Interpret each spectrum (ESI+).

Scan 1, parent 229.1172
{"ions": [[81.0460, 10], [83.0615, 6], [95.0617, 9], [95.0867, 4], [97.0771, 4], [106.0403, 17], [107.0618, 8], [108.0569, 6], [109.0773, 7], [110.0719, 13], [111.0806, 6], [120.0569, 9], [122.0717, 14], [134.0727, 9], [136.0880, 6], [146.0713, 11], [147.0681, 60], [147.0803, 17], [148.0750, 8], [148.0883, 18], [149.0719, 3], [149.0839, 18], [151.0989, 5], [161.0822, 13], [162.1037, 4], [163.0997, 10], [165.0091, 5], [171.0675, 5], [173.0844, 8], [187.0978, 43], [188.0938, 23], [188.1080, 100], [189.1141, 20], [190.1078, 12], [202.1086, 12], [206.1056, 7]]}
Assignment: By mass alone: 161.0822 C8H9N4+, 146.0713 C8H8N3+, 111.0806 C7H11O+, 106.0403 C5H4N3+. No formula scored well. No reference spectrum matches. Retention time: 401 s.

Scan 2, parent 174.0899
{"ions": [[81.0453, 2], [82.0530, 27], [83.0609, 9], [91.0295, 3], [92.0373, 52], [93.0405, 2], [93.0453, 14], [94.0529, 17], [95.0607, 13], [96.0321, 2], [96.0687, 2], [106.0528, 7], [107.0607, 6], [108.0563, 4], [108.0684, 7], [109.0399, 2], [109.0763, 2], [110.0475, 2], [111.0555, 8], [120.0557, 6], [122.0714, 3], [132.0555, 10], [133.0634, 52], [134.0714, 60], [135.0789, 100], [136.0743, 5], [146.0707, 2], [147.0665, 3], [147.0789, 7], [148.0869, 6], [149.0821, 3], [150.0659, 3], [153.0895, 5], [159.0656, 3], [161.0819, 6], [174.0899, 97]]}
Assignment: By mass alone: 161.0819 C8H9N4+, 134.0714 C7H8N3+, 132.0555 C7H6N3+, 120.0557 C6H6N3+, 107.0607 C6H7N2+, 95.0607 C5H7N2+. No formula scored well. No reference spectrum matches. Retention time: 403 s.

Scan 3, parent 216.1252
{"ions": [[81.0454, 18, "C4H5N2+ (loss of C7H9N3)"], [83.0615, 12], [95.0607, 20, "C5H7N2+ (loss of C6H7N3)"], [97.0764, 22, "C5H9N2+ (loss of C6H5N3)"], [107.0608, 19, "C6H7N2+ (loss of C5H7N3)"], [108.0570, 12], [109.0774, 13], [110.0716, 33, "C5H8N3+ (loss of C6H6N2)"], [111.0795, 19], [121.0774, 11], [122.0716, 21, "C6H8N3+ (loss of C5H6N2)"], [124.0883, 12], [134.0713, 88, "C7H8N3+ (loss of C4H6N2)"], [135.0679, 39], [135.0803, 19], [136.0755, 11], [136.0885, 24], [137.0834, 13], [147.0678, 11], [148.0864, 25, "C8H10N3+ (loss of C3H4N2)"], [149.0820, 39, "C7H9N4+ (loss of C4H5N)"], [150.1040, 14], [159.0684, 11], [161.0822, 20, "C8H9N4+ (loss of C3H5N)"], [163.0995, 14], [173.0818, 25, "C9H9N4+ (loss of C2H5N)"], [174.0788, 11], [174.0908, 22, "C9H10N4+•"], [175.0977, 98, "C9H11N4+ (loss of C2H3N)"], [176.0950, 71], [176.1071, 33], [177.1027, 28], [177.1154, 14], [189.1154, 14], [200.0952, 11], [216.1245, 100, "precursor"]]}
Assignment: Ion formula probably C11H14N5+. This scan alone may not settle the call. (p = 0.54). Retention time: 405 s.

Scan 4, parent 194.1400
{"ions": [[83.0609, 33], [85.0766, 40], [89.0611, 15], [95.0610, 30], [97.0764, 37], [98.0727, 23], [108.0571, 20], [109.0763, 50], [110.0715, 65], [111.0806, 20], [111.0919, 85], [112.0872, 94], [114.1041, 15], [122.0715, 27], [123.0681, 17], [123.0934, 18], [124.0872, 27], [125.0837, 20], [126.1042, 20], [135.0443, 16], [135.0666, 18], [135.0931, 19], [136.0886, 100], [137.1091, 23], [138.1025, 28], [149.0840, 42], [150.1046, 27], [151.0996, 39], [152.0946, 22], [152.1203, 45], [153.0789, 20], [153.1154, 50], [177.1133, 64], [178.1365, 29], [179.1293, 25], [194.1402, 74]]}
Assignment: Ion formula C9H16N5+; adduct and structure open. Retention time: 405 s.

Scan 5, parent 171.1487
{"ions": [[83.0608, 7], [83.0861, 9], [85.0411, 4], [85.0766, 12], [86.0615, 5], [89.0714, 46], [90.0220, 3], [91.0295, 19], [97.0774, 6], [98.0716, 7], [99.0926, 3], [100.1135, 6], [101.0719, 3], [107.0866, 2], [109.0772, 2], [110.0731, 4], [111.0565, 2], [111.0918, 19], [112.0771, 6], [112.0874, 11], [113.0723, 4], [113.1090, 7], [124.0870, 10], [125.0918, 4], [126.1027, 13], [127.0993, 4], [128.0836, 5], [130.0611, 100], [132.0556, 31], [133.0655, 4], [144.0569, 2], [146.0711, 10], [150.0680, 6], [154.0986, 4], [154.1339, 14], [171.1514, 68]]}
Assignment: By mass alone: 126.1027 C6H12N3+, 111.0918 C6H11N2+, 89.0714 C3H9N2O+, 85.0766 C4H9N2+, 83.0861 C6H11+, 83.0608 C4H7N2+. No formula scored well. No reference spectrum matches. Retention time: 406 s.

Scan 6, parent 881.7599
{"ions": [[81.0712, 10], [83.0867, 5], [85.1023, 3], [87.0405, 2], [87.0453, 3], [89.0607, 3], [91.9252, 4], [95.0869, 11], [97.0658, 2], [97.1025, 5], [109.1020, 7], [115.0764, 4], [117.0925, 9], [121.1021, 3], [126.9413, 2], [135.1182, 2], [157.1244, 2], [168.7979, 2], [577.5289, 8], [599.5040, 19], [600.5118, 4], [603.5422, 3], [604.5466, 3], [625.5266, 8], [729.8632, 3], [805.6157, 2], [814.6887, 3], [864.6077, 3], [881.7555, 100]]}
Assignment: Ion formula C55H102NaO6+; adduct and structure open. Another ion of the same compound would help confirm this. Retention time: 406 s.

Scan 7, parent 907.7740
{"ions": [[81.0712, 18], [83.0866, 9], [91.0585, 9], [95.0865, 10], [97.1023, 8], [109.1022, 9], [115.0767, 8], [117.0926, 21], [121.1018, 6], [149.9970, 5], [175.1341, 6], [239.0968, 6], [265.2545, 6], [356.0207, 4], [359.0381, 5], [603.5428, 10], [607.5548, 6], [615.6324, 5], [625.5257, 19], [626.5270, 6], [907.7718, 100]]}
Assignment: Ion formula C57H104NaO6+; adduct and structure open. This scan alone may not settle the call. Retention time: 408 s.

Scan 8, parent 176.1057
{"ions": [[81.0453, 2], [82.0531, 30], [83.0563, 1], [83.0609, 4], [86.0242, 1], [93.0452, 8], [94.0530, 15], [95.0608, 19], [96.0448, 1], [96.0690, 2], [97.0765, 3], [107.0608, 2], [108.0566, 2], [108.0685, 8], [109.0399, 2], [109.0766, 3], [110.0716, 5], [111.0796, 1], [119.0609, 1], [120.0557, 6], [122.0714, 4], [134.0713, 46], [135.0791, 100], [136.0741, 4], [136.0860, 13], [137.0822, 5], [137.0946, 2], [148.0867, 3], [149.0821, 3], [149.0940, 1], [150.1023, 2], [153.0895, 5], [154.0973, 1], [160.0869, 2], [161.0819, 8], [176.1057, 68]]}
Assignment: By mass alone: 161.0819 C8H9N4+, 137.0822 C6H9N4+, 134.0713 C7H8N3+, 120.0557 C6H6N3+. No formula scored well. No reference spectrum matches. Retention time: 409 s.

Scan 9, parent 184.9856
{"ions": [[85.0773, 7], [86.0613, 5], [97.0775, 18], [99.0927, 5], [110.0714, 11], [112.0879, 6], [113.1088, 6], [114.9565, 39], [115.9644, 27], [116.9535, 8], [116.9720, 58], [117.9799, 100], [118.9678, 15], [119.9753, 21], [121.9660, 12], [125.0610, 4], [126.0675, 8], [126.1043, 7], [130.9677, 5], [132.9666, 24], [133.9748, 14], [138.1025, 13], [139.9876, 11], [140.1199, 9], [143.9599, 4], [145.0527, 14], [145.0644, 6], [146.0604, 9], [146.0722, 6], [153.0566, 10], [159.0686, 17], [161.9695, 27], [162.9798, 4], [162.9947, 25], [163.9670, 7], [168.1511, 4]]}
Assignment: Likely inorganic or metal-containing ion. (p = 0.80). Retention time: 410 s.

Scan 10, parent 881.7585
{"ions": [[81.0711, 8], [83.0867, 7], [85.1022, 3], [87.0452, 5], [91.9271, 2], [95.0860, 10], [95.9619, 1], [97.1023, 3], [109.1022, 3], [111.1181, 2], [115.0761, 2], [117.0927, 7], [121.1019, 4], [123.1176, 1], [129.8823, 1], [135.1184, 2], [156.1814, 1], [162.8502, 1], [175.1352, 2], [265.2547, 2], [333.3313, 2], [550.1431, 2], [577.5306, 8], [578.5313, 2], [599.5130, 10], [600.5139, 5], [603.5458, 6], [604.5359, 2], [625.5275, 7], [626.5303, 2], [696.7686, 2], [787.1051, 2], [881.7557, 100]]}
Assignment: Ion formula probably C55H102NaO6+. Retention time: 412 s.

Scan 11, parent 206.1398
{"ions": [[83.0609, 27, "C4H7N2+ (loss of C6H9N3)"], [85.0773, 16], [95.0607, 30, "C5H7N2+ (loss of C5H9N3)"], [97.0765, 29, "C5H9N2+ (loss of C5H7N3)"], [98.0727, 16], [109.0764, 26, "C6H9N2+ (loss of C4H7N3)"], [110.0716, 30, "C5H8N3+ (loss of C5H8N2)"], [111.0918, 23, "C6H11N2+ (loss of C4H5N3)"], [112.0872, 30, "C5H10N3+ (loss of C5H6N2)"], [115.9643, 50], [122.0713, 42, "C6H8N3+ (loss of C4H8N2)"], [123.0812, 14], [123.0916, 28], [124.0872, 42, "C6H10N3+ (loss of C4H6N2)"], [133.9759, 15], [136.0872, 20, "C7H10N3+ (loss of C3H6N2)"], [137.0822, 100, "C6H9N4+ (loss of C4H7N)"], [138.1024, 19, "C7H12N3+ (loss of C3H4N2)"], [148.0868, 39, "C8H10N3+ (loss of C2H6N2)"], [149.0252, 15], [149.0839, 17], [149.0972, 18], [150.0663, 24], [150.1045, 31], [161.0823, 26, "C8H9N4+ (loss of C2H7N)"], [163.0975, 48, "C8H11N4+ (loss of C2H5N)"], [164.0952, 48], [164.1204, 27], [165.0788, 26], [165.0915, 17], [165.1132, 79, "C8H13N4+ (loss of C2H3N)"], [166.0987, 15], [166.1107, 18], [179.0930, 36], [189.1130, 36, "C10H13N4+ (loss of NH3)"], [206.1399, 71, "precursor"]]}
Assignment: Ion formula probably C10H16N5+. (p = 0.68). Retention time: 413 s.

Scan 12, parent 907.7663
{"ions": [[81.0708, 8, "C6H9+"], [83.0865, 7, "C6H11+"], [91.0586, 4], [91.9266, 6], [95.0868, 17], [97.1022, 5, "C7H13+"], [99.0814, 3, "C6H11O+"], [109.1022, 4], [117.0924, 15], [121.1022, 7], [123.1181, 4], [135.1178, 7, "C10H15+"], [173.1200, 4], [175.1351, 6], [258.2093, 3], [355.0784, 4], [603.5464, 20, "C41H72NaO+"], [604.5447, 5, "C39H72O4+•"], [625.5151, 24, "C39H70NaO4+"], [626.5289, 13, "C41H70O4+•"], [907.7700, 100, "precursor"]]}
Assignment: Ion formula probably C57H104NaO6+. (p = 0.56). Retention time: 413 s.

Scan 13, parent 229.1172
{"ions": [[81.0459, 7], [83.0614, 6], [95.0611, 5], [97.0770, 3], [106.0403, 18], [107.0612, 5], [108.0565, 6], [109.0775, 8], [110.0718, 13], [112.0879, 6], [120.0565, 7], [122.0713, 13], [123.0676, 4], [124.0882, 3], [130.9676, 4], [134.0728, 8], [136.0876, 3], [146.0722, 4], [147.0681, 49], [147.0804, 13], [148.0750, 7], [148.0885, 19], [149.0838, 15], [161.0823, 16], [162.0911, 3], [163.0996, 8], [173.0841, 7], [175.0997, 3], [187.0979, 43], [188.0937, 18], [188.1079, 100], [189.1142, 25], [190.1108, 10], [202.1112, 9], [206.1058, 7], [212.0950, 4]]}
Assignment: By mass alone: 161.0823 C8H9N4+, 122.0713 C6H8N3+. No formula scored well. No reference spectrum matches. Retention time: 415 s.

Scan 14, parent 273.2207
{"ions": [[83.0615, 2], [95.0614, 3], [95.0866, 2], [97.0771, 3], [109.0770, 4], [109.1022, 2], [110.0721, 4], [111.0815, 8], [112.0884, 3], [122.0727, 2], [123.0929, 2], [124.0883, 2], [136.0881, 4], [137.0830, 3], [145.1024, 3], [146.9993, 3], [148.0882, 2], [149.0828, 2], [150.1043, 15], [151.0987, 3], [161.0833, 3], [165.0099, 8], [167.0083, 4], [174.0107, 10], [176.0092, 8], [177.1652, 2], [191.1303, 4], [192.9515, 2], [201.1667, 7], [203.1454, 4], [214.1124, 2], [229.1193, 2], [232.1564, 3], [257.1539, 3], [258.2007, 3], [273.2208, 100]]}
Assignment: Ion formula probably C19H29O+. This scan alone may not settle the call. Retention time: 415 s.

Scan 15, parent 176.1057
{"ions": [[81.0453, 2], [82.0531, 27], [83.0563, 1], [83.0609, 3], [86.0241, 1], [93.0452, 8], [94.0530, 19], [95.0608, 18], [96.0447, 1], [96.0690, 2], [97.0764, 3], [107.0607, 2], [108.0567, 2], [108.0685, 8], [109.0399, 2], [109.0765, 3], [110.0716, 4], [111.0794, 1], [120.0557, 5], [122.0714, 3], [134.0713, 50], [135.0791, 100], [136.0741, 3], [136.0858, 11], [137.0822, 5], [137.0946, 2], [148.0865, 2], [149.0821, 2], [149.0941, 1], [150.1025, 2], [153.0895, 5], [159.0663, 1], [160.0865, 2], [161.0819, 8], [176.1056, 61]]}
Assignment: By mass alone: 161.0819 C8H9N4+, 134.0713 C7H8N3+, 120.0557 C6H6N3+. No formula scored well. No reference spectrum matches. Retention time: 416 s.

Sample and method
Source given for the study: Bike
MS platform: Q Exactive
Study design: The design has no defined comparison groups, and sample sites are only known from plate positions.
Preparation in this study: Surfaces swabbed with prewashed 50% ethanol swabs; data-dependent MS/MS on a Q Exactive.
Setting: bike and helmet surfaces
Extract: 50% ethanol swab
Material: swab of bike, helmet or lock surface
Dataset: Wide MS Course Human Habitat Group 1
Repository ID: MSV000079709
